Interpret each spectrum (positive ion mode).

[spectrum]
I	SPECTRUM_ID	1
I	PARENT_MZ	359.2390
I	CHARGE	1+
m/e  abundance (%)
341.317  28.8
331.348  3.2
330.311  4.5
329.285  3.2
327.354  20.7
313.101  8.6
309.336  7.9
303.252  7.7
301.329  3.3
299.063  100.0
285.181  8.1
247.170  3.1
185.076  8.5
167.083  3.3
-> Reads as siloxane background ion. A better scan would help confirm this. tR 707 s.

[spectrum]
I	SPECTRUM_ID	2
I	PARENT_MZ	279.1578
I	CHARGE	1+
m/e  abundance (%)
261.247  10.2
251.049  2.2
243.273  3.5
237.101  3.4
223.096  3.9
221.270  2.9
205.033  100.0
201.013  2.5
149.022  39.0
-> Composition C16H23O4+; not identified further. A better scan would help confirm this. Much of the strong signal is not assigned to this ion. tR 708 s.

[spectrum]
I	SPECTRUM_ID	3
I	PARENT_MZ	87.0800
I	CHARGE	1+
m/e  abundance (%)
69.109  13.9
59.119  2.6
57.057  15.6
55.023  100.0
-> Ion formula probably C5H11O+. A better scan would help confirm this. Much of the strong signal is not assigned to this ion. tR 715 s.

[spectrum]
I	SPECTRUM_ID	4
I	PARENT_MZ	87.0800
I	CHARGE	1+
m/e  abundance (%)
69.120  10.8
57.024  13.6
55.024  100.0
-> Ion formula probably C5H11O+. A better scan would help confirm this. Much of the strong signal is not assigned to this ion. tR 717 s.

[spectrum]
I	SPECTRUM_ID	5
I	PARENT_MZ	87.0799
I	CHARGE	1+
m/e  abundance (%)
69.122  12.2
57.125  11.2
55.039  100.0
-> Composition C5H11O+; not identified further. A better scan would help confirm this. Much of the strong signal is not assigned to this ion. tR 720 s.

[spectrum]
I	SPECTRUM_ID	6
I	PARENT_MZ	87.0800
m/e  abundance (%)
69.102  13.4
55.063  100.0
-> Composition C5H11O+; not identified further. A better scan would help confirm this. Much of the strong signal is not assigned to this ion. tR 721 s.

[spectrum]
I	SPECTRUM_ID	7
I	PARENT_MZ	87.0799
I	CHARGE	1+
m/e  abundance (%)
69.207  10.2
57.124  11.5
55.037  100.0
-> Ion formula probably C5H11O+. A better scan would help confirm this. Much of the strong signal is not assigned to this ion. tR 728 s.

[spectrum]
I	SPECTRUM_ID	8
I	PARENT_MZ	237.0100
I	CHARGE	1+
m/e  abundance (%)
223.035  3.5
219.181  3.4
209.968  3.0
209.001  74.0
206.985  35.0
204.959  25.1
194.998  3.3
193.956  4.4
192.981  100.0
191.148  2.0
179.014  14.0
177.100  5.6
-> Reads as inorganic or metal-containing ion. tR 751 s.

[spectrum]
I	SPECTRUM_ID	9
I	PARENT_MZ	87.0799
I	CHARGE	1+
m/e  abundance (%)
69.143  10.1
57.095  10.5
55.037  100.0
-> Ion formula probably C5H11O+. A better scan would help confirm this. Much of the strong signal is not assigned to this ion. tR 752 s.

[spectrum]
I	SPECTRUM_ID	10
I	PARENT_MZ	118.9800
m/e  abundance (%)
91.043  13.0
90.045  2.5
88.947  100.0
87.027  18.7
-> Reads as inorganic or metal-containing ion. A better scan would help confirm this. tR 761 s.

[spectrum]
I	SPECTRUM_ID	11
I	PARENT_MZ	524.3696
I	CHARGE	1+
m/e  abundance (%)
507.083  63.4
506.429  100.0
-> Ion formula probably C26H55NO7P+. A better scan would help confirm this. Much of the strong signal is not assigned to this ion. tR 762 s.

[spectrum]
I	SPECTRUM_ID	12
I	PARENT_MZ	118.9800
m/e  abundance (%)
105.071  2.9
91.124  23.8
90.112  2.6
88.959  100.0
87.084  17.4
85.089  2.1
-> Reads as inorganic or metal-containing ion. A better scan would help confirm this. tR 791 s.

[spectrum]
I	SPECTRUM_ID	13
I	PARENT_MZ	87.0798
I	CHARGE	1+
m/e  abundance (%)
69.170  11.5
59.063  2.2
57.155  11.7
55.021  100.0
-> Ion formula probably C5H11O+. A better scan would help confirm this. Much of the strong signal is not assigned to this ion. tR 792 s.

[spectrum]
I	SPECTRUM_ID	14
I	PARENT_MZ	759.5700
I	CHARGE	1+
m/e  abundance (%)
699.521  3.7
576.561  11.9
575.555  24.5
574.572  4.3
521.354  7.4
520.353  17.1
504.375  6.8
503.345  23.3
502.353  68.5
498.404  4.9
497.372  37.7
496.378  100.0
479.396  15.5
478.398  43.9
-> Tentatively the lipid PC 34:2 (C42H80NO8P, [M+H]+). The selected precursor is its M+1 isotope peak. tR 792 s.

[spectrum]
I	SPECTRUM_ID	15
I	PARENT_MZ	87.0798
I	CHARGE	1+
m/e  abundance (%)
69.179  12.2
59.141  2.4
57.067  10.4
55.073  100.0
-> Composition C5H11O+; not identified further. A better scan would help confirm this. Much of the strong signal is not assigned to this ion. tR 794 s.

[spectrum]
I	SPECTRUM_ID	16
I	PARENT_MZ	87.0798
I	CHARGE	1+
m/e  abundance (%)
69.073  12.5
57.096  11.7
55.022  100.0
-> Ion formula probably C5H11O+. A better scan would help confirm this. Much of the strong signal is not assigned to this ion. tR 798 s.

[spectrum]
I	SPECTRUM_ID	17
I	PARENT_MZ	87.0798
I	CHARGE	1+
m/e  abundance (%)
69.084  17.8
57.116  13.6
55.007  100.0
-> Composition C5H11O+; not identified further. A better scan would help confirm this. Much of the strong signal is not assigned to this ion. tR 799 s.

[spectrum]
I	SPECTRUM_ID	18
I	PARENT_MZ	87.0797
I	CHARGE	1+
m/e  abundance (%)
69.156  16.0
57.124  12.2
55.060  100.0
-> Composition C5H11O+; not identified further. A better scan would help confirm this. Much of the strong signal is not assigned to this ion. tR 801 s.

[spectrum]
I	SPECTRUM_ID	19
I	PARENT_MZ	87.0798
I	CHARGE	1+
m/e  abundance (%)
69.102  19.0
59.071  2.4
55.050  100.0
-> Ion formula probably C5H11O+. Much of the strong signal is not assigned to this ion. tR 802 s.

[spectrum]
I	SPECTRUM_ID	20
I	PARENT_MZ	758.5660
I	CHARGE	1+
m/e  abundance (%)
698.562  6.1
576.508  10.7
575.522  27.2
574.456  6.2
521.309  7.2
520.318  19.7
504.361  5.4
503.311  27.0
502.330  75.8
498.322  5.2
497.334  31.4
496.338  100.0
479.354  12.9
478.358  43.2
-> Ion formula probably C42H81NO8P+. A better scan would help confirm this. tR 803 s.
Annotated peaks: 576.508 = C33H71NO4P+; 574.456 = C32H65NO5P+; 503.311 = C26H48O7P+; 502.330 = C26H49NO6P+; 498.322 = C23H49NO8P+; 496.338 = C24H51NO7P+

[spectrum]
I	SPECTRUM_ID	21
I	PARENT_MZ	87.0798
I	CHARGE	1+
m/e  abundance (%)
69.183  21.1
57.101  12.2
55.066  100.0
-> Ion formula probably C5H11O+. A better scan would help confirm this. Much of the strong signal is not assigned to this ion. tR 812 s.

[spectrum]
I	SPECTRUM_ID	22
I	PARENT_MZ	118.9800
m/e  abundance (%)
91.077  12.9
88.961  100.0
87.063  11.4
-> Reads as inorganic or metal-containing ion. A better scan would help confirm this. tR 812 s.

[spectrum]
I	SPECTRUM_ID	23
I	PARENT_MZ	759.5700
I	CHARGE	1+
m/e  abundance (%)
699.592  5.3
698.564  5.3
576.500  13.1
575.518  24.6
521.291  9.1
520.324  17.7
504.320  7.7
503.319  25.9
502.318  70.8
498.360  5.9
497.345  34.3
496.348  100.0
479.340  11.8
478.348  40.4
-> Ion formula probably C42H81NO8P+. The selected precursor is its M+1 isotope peak. tR 813 s.

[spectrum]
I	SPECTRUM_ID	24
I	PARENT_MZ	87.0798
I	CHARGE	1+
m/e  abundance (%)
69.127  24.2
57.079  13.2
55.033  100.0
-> Ion formula probably C5H11O+. A better scan would help confirm this. Much of the strong signal is not assigned to this ion. tR 814 s.

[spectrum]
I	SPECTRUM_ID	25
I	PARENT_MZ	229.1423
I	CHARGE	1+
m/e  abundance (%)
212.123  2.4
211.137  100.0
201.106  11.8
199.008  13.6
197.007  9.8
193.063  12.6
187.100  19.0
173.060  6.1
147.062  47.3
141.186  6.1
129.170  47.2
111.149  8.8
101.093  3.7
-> Ion formula probably C12H21O4+. A better scan would help confirm this. Much of the strong signal is not assigned to this ion. tR 814 s.

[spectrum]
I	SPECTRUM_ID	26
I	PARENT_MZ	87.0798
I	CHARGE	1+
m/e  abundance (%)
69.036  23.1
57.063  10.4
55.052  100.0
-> Ion formula probably C5H11O+. Much of the strong signal is not assigned to this ion. tR 816 s.

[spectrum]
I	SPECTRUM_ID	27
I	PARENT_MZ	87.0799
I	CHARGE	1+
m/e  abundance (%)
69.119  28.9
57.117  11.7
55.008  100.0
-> Composition C5H11O+; not identified further. A better scan would help confirm this. Much of the strong signal is not assigned to this ion. tR 818 s.

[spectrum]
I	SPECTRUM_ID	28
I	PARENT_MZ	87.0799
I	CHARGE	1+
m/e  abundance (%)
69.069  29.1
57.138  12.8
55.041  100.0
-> Composition C5H11O+; not identified further. A better scan would help confirm this. Much of the strong signal is not assigned to this ion. tR 821 s.

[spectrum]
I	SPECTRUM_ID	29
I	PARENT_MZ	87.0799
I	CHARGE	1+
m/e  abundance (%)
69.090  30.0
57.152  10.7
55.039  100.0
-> Composition C5H11O+; not identified further. A better scan would help confirm this. Much of the strong signal is not assigned to this ion. tR 822 s.

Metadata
Species: Homo sapiens
MS platform: LTQ Orbitrap Velos (Thermo Scientific)
Preparation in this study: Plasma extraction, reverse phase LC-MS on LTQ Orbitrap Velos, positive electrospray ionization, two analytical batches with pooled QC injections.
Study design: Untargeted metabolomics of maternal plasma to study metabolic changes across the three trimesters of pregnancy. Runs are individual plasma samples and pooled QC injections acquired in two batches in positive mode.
Material: maternal plasma
Dataset: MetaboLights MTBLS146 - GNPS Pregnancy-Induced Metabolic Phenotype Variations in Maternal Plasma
Tags: Homo sapiens
Accession: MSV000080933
